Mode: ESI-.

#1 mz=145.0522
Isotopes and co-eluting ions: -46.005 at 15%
MZ=145.052|INT=35 (precursor); MZ=118.042|INT=100 (C6H4N3- (loss of HCN)); MZ=85.243|INT=29; MZ=53.198|INT=30; MZ=43.045|INT=31
ID: Ion formula C7H5N4-; adduct and structure open. A better scan would help confirm this. Estimated probability 0.98. It comes off at 3.7 min. CE 77.

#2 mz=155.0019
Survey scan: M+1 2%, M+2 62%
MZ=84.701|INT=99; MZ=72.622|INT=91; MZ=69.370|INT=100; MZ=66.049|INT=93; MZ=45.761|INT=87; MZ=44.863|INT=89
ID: Best ion formula, uncertain: C3H7O5S-. A better scan would help confirm this. Much of the strong signal is not assigned to this ion. It comes off at 3.7 min. CE 77.

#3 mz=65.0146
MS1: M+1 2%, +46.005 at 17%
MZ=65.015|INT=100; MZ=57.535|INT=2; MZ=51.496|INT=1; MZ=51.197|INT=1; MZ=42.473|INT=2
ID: Best ion formula, uncertain: C3HN2-. A better scan would help confirm this. It comes off at 3.7 min. CE 77.

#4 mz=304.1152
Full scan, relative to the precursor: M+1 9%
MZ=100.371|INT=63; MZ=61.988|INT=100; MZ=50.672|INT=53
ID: Best ion formula, uncertain: C11H18N3O7-. A better scan would help confirm this. Much of the strong signal is not assigned to this ion. It comes off at 3.7 min. CE 77.

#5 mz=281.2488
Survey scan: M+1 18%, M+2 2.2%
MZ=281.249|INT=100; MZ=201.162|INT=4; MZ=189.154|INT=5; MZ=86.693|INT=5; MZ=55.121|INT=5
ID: Ion formula C18H33O2-; adduct and structure open. A better scan would help confirm this. It comes off at 3.7 min. CE 77.

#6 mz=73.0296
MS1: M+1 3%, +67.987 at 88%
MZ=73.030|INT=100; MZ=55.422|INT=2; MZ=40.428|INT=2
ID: Best ion formula, uncertain: C3H5O2-. A better scan would help confirm this. It comes off at 3.7 min. CE 77.

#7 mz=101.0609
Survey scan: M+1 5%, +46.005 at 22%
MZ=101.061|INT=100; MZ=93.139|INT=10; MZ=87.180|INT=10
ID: Best ion formula, uncertain: C5H9O2-. A better scan would help confirm this. It comes off at 3.7 min. CE 77.

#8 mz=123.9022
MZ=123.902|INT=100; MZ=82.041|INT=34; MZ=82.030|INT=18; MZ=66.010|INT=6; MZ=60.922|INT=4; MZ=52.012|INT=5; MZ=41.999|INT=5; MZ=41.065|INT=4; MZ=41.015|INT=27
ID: No annotation. It comes off at 3.8 min. CE 77.

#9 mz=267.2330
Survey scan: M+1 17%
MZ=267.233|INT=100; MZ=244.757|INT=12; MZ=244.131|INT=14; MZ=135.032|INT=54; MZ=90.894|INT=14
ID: Best ion formula, uncertain: C17H31O2-. It comes off at 3.8 min. CE 77.

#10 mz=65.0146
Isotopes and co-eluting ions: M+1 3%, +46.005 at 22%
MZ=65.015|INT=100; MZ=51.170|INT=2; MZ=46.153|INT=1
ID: Best ion formula, uncertain: C3HN2-. A better scan would help confirm this. It comes off at 3.8 min. CE 77.

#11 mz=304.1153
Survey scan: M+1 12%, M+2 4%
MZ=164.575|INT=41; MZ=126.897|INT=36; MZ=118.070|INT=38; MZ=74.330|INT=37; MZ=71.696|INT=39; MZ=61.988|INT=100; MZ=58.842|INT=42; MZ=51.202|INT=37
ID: Best ion formula, uncertain: C11H18N3O7-. Much of the strong signal is not assigned to this ion. It comes off at 3.8 min. CE 77.

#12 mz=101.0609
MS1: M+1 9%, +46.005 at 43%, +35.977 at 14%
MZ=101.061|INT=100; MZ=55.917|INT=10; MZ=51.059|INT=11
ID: Best ion formula, uncertain: C5H9O2-. A better scan would help confirm this. It comes off at 3.8 min. CE 77.

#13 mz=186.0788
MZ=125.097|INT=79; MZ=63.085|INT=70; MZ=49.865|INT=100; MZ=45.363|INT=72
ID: Ion formula C9H8N5-; adduct and structure open. A better scan would help confirm this. Much of the strong signal is not assigned to this ion. It comes off at 3.8 min. CE 77.

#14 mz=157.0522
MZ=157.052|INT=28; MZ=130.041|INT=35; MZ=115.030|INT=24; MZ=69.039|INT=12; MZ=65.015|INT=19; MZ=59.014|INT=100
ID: Ion C8H5N4-, likely [M-H]- of C8H6N4; structure open. The spectrum may be mixed. It comes off at 3.8 min. CE 77.

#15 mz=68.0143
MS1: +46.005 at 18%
MZ=68.014|INT=100 (precursor); MZ=50.004|INT=54 (C3N- (loss of H2O)); MZ=47.565|INT=9; MZ=43.645|INT=11; MZ=42.702|INT=10
ID: Ion C3H2NO-, likely [M-H]- of C3H3NO; structure open. A better scan would help confirm this. Estimated probability 0.85. It comes off at 3.8 min. CE 77.

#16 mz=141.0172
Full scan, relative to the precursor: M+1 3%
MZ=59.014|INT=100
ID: Probably not a sample metabolite as such: salt cluster ion, C4H6O4Na-. A better scan would help confirm this. Estimated probability 0.95. It comes off at 3.8 min. CE 77.

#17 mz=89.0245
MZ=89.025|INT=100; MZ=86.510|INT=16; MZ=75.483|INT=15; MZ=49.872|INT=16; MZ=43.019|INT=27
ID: Ion formula C3H5O3-; adduct and structure open. A better scan would help confirm this. It comes off at 3.8 min. CE 77.

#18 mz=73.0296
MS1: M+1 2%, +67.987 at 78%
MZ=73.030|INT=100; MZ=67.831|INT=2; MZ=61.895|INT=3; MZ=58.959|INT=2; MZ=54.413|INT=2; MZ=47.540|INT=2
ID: Best ion formula, uncertain: C3H5O2-. A better scan would help confirm this. It comes off at 3.8 min. CE 77.

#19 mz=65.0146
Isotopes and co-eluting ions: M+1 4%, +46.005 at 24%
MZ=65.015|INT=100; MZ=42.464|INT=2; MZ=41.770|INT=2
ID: Best ion formula, uncertain: C3HN2-. A better scan would help confirm this. It comes off at 3.9 min. CE 77.

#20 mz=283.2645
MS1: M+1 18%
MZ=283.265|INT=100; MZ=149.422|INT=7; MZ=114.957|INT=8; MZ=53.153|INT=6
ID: Ion formula C18H35O2-; adduct and structure open. A better scan would help confirm this. It comes off at 3.9 min. CE 77.

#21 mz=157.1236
MZ=157.123|INT=74 (precursor); MZ=130.042|INT=18; MZ=127.568|INT=14; MZ=75.377|INT=12; MZ=59.014|INT=100 (C2H3O2- (loss of C7H14)); MZ=46.438|INT=11
ID: Ion C9H17O2-, likely [M-H]- of C9H18O2; structure open. Estimated probability 0.98. The spectrum may be mixed. It comes off at 3.9 min. CE 77.
Ranked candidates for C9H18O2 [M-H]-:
- 3,5,5-trimethyl-hexanoic acid, CC(CC(=O)O)CC(C)(C)C (0.10)
- none of these (0.90)

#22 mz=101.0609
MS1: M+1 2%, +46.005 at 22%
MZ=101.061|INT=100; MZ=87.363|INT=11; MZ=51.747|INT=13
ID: Ion formula C5H9O2-; adduct and structure open. A better scan would help confirm this. It comes off at 3.9 min. CE 77.

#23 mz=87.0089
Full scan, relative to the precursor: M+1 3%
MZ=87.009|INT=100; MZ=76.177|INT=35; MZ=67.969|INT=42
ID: Best ion formula, uncertain: C3H3O3-. A better scan would help confirm this. It comes off at 3.9 min. CE 77.

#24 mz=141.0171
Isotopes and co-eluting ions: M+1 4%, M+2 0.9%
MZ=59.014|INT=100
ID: Probably not a sample metabolite as such: salt cluster ion, C4H6O4Na-. A better scan would help confirm this. Estimated probability 0.95. It comes off at 3.9 min. CE 77.

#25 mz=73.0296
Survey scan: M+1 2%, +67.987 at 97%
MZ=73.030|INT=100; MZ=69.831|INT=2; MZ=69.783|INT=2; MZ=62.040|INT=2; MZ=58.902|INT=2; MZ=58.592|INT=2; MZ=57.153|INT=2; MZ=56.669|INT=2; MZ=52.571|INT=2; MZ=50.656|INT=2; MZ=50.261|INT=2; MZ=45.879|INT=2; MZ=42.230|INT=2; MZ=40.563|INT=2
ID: Ion formula C3H5O2-; adduct and structure open. It comes off at 3.9 min. CE 77.

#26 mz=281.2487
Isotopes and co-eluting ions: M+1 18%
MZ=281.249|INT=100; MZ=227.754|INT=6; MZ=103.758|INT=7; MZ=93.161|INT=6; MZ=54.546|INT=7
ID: Best ion formula, uncertain: C18H33O2-. A better scan would help confirm this. It comes off at 3.9 min. CE 77.

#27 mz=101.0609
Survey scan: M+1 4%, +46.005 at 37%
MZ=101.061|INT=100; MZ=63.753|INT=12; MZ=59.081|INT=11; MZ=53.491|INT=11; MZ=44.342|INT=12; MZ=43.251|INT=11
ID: Ion formula C5H9O2-; adduct and structure open. A better scan would help confirm this. It comes off at 3.9 min. CE 77.

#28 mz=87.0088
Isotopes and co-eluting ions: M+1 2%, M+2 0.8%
MZ=87.009|INT=100 (precursor); MZ=43.019|INT=18 (C2H3O- (loss of CO2)); MZ=41.304|INT=14
ID: Ion formula C3H3O3-; adduct and structure open. A better scan would help confirm this. Estimated probability 0.98. It comes off at 3.9 min. CE 77.

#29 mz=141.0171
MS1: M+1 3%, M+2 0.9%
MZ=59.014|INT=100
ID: Probably not a sample metabolite as such: salt cluster ion, C4H6O4Na-. A better scan would help confirm this. Estimated probability 0.95. It comes off at 4.0 min. CE 77.

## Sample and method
Source: Escherichia coli
Instrument: Thermo Orbitrap Exploris 240
Run details: strain: clinical isolate; material: bacterial cell pellet; time: 0 h; dose: 4x MIC
Dataset: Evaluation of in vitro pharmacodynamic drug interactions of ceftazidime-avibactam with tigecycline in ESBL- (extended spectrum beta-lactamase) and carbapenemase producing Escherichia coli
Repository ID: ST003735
